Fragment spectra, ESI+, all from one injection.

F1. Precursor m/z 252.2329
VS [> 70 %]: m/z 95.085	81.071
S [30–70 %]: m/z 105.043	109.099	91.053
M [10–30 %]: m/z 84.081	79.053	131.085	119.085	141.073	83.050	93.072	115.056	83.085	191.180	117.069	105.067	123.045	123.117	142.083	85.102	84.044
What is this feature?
Tentative composition C16H30NO+. A better scan would help confirm this. Estimated probability 0.90. Eluted at 3.1 min.
Peaks: m/z 79.053 C6H7+ (C10H23NO lost); m/z 81.071 C6H9+ (C10H21NO lost); m/z 83.050 C5H7O+ (C11H23N lost); m/z 83.085 C6H11+ (C10H19NO lost); m/z 84.044 C4H6NO+ (C12H24 lost); m/z 84.081 C5H10N+ (C11H20O lost); m/z 85.102 C6H13+ (C10H17NO lost); m/z 91.053 C7H7+ (C9H23NO lost); m/z 95.085 C7H11+ (C9H19NO lost); m/z 117.069 C9H9+ (C7H21NO lost); m/z 119.085 C9H11+ (C7H19NO lost); m/z 123.117 C9H15+ (C7H15NO lost); m/z 131.085 C10H11+ (C6H19NO lost); m/z 191.180 C14H23+ (C2H7NO lost)

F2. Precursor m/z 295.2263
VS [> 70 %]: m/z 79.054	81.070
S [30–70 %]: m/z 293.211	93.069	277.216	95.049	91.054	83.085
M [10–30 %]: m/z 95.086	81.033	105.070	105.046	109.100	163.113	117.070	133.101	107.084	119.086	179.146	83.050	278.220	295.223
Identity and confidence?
Composition C18H31O3+; not identified further. A better scan would help confirm this. Estimated probability 0.95. Eluted at 3.1 min.
Peaks: m/z 79.054 C6H7+; m/z 81.033 C5H5O+; m/z 81.070 C6H9+; m/z 83.050 C5H7O+; m/z 83.085 C6H11+; m/z 91.054 C7H7+; m/z 93.069 C7H9+; m/z 95.049 C6H7O+; m/z 95.086 C7H11+; m/z 105.070 C8H9+ (C10H22O3 lost); m/z 107.084 C8H11+ (C10H20O3 lost); m/z 109.100 C8H13+ (C10H18O3 lost); m/z 117.070 C9H9+ (C9H22O3 lost); m/z 119.086 C9H11+ (C9H20O3 lost); m/z 133.101 C10H13+ (C8H18O3 lost); m/z 277.216 C18H29O2+ (H2O lost)

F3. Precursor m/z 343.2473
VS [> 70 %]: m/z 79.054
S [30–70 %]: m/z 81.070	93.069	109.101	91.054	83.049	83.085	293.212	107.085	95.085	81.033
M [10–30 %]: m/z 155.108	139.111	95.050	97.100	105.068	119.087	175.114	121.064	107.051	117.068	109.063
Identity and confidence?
Likely formula C19H34O5 ([M+H]+, ion C19H35O5+). Estimated probability 0.82. Eluted at 3.2 min.
Peaks: m/z 79.054 C6H7+; m/z 81.033 C5H5O+; m/z 81.070 C6H9+; m/z 83.049 C5H7O+; m/z 83.085 C6H11+; m/z 91.054 C7H7+; m/z 93.069 C7H9+; m/z 95.050 C6H7O+; m/z 95.085 C7H11+; m/z 97.100 C7H13+; m/z 107.085 C8H11+; m/z 109.101 C8H13+; m/z 119.087 C9H11+; m/z 121.064 C8H9O+; m/z 139.111 C9H15O+; m/z 155.108 C9H15O2+ (C10H20O3 lost); m/z 293.212 C18H29O3+ (CH6O2 lost)

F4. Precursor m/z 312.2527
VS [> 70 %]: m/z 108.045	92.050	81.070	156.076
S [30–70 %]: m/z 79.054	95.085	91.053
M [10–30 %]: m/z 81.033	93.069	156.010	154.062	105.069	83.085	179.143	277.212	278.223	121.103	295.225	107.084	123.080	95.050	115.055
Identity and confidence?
Composition C18H34NO3+; not identified further. A better scan would help confirm this. Estimated probability 0.91. Eluted at 3.2 min.
Peaks: m/z 79.054 C6H7+; m/z 81.033 C5H5O+; m/z 81.070 C6H9+; m/z 83.085 C6H11+; m/z 91.053 C7H7+; m/z 93.069 C7H9+; m/z 95.050 C6H7O+; m/z 95.085 C7H11+; m/z 105.069 C8H9+; m/z 115.055 C9H7+ (C9H27NO3 lost); m/z 123.080 C8H11O+ (C10H23NO2 lost); m/z 179.143 C12H19O+ (C6H15NO2 lost); m/z 295.225 C18H31O3+ (NH3 lost)

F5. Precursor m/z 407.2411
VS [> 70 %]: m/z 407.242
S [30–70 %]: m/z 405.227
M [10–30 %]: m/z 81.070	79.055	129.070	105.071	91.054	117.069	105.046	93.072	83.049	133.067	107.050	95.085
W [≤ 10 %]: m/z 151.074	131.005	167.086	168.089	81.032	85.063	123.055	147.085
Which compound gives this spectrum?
Composition C23H35O6+; not identified further. A better scan would help confirm this. Eluted at 3.2 min.

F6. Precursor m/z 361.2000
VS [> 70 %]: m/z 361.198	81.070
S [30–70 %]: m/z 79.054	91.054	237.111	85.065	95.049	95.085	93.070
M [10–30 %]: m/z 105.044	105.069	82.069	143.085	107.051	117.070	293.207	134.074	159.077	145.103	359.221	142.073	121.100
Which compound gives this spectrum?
Likely formula C21H28O5 ([M+H]+, ion C21H29O5+). Estimated probability 0.79. Eluted at 3.3 min.
Peaks: m/z 79.054 C6H7+; m/z 81.070 C6H9+; m/z 85.065 C5H9O+; m/z 91.054 C7H7+; m/z 93.070 C7H9+; m/z 95.049 C6H7O+; m/z 95.085 C7H11+; m/z 105.069 C8H9+; m/z 117.070 C9H9+; m/z 121.100 C9H13+; m/z 143.085 C11H11+; m/z 237.111 C13H17O4+ (C8H12O lost); m/z 361.198 precursor

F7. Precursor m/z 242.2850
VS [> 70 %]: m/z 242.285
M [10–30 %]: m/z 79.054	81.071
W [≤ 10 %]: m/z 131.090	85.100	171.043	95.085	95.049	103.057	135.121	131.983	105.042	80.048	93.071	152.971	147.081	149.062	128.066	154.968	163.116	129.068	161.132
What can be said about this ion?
Tentative composition C16H36N+. Eluted at 3.3 min.

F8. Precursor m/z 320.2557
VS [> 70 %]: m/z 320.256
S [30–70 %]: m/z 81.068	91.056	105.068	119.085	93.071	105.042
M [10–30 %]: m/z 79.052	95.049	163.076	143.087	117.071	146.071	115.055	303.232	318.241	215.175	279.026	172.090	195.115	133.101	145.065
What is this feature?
Small ions: 115.055 C9H7+, 93.071 C7H9+. No formula scored well. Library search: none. Eluted at 3.4 min.

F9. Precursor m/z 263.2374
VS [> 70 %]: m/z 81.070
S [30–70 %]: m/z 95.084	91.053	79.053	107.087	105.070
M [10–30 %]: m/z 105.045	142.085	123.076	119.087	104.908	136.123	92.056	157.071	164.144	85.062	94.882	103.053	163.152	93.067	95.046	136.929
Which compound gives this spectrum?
Composition C18H31O+; not identified further. Much of the strong signal is not assigned to this ion. Eluted at 3.4 min.

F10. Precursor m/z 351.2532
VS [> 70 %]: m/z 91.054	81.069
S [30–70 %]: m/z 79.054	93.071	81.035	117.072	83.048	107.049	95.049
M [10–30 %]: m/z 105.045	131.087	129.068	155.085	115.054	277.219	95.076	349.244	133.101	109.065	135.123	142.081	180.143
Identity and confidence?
Likely formula C21H34O4 ([M+H]+, ion C21H35O4+). Estimated probability 0.84. Eluted at 3.4 min.
Peaks: m/z 79.054 C6H7+; m/z 81.035 C5H5O+; m/z 81.069 C6H9+; m/z 83.048 C5H7O+; m/z 91.054 C7H7+; m/z 93.071 C7H9+; m/z 95.049 C6H7O+; m/z 107.049 C7H7O+; m/z 109.065 C7H9O+; m/z 115.054 C9H7+; m/z 131.087 C10H11+; m/z 133.101 C10H13+; m/z 155.085 C12H11+ (C9H24O4 lost); m/z 277.219 C18H29O2+ (C3H6O2 lost)
Ranked candidates for C21H34O4 [M+H]+: 5% 11-deoxy-11-methylene Prostaglandin D2, C=C1CC(O)C(CC=CCCCC(=O)O)C1C=CC(O)CCCCC; 4% Carboprostacyclin, CCCCCC(O)C=CC1C(O)CC2CC(=CCCCC(=O)O)CC21; 3% CCCCCC(C)C=CC1C2CC(OO2)C1CC=CCCCC(=O)O; 88% other

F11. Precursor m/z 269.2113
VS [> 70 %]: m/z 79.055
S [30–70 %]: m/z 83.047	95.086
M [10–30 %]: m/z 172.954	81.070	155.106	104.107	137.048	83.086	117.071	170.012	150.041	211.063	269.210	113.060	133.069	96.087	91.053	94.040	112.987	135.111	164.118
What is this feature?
Tentative composition C16H29O3+. Much of the strong signal is not assigned to this ion. Eluted at 3.4 min.

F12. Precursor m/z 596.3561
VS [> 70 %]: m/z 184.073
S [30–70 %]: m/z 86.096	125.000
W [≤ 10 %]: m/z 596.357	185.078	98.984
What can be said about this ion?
Probably PC 20:1;O2, C28H54NO10P, as [M+H]+. Estimated probability 0.78. Eluted at 3.4 min.
Peaks: m/z 86.096 C5H12N+; m/z 98.984 H4O4P+; m/z 125.000 C2H6O4P+; m/z 184.073 C5H15NO4P+; m/z 596.357 precursor

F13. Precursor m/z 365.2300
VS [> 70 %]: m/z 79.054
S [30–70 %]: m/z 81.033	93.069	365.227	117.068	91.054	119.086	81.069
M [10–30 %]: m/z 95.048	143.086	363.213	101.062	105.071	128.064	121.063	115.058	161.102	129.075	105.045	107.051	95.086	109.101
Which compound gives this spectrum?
Composition C21H33O5+; not identified further. A better scan would help confirm this. Estimated probability 0.95. Eluted at 3.4 min.
Peaks: m/z 79.054 C6H7+; m/z 81.033 C5H5O+; m/z 81.069 C6H9+; m/z 91.054 C7H7+; m/z 93.069 C7H9+; m/z 95.048 C6H7O+; m/z 95.086 C7H11+; m/z 109.101 C8H13+; m/z 119.086 C9H11+; m/z 143.086 C11H11+

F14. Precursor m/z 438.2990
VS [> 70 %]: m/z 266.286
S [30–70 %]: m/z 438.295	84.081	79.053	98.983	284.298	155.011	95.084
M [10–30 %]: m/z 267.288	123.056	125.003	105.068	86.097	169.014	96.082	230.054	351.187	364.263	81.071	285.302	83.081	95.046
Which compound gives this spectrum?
A weak lead: LPE O-16:1, C21H44NO6P, [M+H]+. Estimated probability 0.58. Eluted at 3.4 min.
Peaks: m/z 79.053 C6H7+; m/z 81.071 C6H9+; m/z 84.081 C5H10N+; m/z 86.097 C5H12N+; m/z 98.983 H4O4P+; m/z 155.011 C3H8O5P+; m/z 266.286 C18H36N+ (C3H9O6P lost); m/z 364.263 C18H39NO4P+ (C3H6O2 lost); m/z 438.295 precursor

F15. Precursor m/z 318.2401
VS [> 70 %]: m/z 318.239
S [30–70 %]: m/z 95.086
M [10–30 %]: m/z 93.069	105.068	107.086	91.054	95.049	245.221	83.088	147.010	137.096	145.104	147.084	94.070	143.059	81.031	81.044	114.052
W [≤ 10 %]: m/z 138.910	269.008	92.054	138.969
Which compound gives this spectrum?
Small ions: 107.086 C8H11+, 95.086 C7H11+. No formula scored well. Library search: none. Eluted at 3.4 min.

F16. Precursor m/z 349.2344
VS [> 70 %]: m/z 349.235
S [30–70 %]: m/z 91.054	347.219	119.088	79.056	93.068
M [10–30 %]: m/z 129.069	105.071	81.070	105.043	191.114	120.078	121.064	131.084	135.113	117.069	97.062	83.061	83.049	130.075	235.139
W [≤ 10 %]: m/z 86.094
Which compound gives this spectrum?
Composition C21H33O4+; not identified further. A better scan would help confirm this. Eluted at 3.5 min.

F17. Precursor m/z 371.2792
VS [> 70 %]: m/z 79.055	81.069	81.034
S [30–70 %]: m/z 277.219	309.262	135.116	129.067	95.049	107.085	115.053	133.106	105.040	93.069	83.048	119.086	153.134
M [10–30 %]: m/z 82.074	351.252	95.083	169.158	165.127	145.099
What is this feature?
Tentative composition C21H39O5+. Estimated probability 0.57. Eluted at 3.5 min.
Peaks: m/z 79.055 C6H7+; m/z 81.034 C5H5O+; m/z 81.069 C6H9+; m/z 83.048 C5H7O+; m/z 93.069 C7H9+; m/z 95.049 C6H7O+; m/z 107.085 C8H11+; m/z 115.053 C9H7+; m/z 119.086 C9H11+; m/z 135.116 C10H15+; m/z 165.127 C11H17O+; m/z 169.158 C11H21O+

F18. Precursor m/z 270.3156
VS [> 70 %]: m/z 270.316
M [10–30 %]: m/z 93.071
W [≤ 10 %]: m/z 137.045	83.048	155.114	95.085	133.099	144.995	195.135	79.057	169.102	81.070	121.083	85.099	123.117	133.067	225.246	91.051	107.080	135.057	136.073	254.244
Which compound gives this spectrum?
Tentative composition C18H40N+. Eluted at 3.5 min.

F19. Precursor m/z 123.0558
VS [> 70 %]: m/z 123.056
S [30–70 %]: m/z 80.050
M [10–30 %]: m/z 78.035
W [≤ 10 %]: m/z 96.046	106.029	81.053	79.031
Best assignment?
[M+H]+ of C6H6N2O, probably Nicotinamide, NC(=O)c1cccnc1. Likely class: Pyridines and derivatives. Estimated probability 0.89. Eluted at 3.6 min.
Peaks: m/z 78.035 C5H4N+ (CH3NO lost); m/z 80.050 C5H6N+ (HNCO lost); m/z 96.046 C5H6NO+ (HCN lost); m/z 106.029 C6H4NO+ (NH3 lost); m/z 123.056 precursor
Ranked candidates for C6H6N2O [M+H]+: 89% Nicotinamide, NC(=O)c1cccnc1; 11% other

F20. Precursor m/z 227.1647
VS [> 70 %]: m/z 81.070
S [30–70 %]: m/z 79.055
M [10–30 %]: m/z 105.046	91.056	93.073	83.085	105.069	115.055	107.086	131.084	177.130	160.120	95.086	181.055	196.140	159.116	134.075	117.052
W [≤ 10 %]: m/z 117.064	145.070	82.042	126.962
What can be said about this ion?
Tentative composition C13H23O3+. Estimated probability 0.82. Eluted at 3.6 min.
Peaks: m/z 79.055 C6H7+ (C7H16O3 lost); m/z 81.070 C6H9+ (C7H14O3 lost); m/z 83.085 C6H11+ (C7H12O3 lost); m/z 95.086 C7H11+ (C6H12O3 lost); m/z 105.069 C8H9+ (C5H14O3 lost); m/z 107.086 C8H11+ (C5H12O3 lost); m/z 115.055 C9H7+ (C4H16O3 lost)

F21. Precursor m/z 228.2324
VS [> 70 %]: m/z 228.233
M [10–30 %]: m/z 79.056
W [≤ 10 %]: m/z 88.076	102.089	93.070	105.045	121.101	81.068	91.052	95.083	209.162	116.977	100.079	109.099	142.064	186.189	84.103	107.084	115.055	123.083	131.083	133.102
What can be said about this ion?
Tentative composition C14H30NO+. A better scan would help confirm this. Eluted at 3.6 min.

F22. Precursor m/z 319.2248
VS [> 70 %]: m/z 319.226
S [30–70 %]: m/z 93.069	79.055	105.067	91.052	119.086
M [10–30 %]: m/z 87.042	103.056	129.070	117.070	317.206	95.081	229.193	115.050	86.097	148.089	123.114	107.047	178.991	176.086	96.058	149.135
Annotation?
Small ions: 129.070 C10H9+, 119.086 C9H11+, 117.070 C9H9+, 86.097 C5H12N+, 79.055 C6H7+. Commonly read as 86.097 (leucine or isoleucine immonium), though other structures fit. No formula scored well. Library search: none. Eluted at 3.7 min.

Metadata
Sample origin: Mus musculus
MS platform: maXis
This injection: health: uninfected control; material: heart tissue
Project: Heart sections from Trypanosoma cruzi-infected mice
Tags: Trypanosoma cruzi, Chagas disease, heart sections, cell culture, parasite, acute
